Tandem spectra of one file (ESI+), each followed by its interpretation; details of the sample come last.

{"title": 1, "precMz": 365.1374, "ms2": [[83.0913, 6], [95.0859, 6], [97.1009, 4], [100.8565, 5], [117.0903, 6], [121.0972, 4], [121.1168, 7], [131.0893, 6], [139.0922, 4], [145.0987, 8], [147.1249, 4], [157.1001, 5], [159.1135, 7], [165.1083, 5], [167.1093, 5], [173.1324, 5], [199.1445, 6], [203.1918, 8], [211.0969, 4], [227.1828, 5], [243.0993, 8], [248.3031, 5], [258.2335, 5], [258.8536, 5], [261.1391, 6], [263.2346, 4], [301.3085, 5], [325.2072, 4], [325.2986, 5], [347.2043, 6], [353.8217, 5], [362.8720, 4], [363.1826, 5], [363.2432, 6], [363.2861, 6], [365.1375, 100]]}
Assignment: Best ion formula, uncertain: C20H22NaO5+. Another ion of the same compound would help confirm this. RT 8.1 min.

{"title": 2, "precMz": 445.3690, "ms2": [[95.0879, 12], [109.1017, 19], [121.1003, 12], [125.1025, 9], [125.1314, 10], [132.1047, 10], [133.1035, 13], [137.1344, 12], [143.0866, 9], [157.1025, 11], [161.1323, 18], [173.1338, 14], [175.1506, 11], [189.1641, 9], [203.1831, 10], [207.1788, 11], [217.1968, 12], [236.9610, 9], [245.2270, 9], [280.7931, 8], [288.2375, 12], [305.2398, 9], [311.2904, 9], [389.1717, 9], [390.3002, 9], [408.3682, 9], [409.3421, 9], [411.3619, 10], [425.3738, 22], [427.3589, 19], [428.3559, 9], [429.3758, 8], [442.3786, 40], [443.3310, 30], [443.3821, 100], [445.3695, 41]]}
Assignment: Best ion formula, uncertain: C29H49O3+. A better scan would help confirm this. RT 8.1 min.

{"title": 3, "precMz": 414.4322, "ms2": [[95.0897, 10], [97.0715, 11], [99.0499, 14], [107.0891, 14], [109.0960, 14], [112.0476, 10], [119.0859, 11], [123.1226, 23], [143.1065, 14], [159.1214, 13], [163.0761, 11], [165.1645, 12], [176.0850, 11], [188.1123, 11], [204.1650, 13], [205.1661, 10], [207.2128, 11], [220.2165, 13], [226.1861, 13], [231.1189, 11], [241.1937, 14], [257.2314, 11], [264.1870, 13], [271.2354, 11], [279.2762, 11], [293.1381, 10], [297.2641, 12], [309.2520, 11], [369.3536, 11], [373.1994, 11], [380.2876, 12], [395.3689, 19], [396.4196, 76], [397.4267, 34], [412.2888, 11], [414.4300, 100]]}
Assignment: Best ion formula, uncertain: C26H56NO2+. Much of the strong signal is not assigned to this ion. RT 8.2 min.

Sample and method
Organism or sample type: Homo sapiens
Instrument: maXis
Preparation in this study: Swab samples, reversed-phase C18 column, positive ion mode LC-MS on a maXis qTOF instrument.
Run details: method: C18 column, positive mode, maXis; material: skin swab, navel
Study: Surferbiome Morocco
Tags: surferbiome, americangut
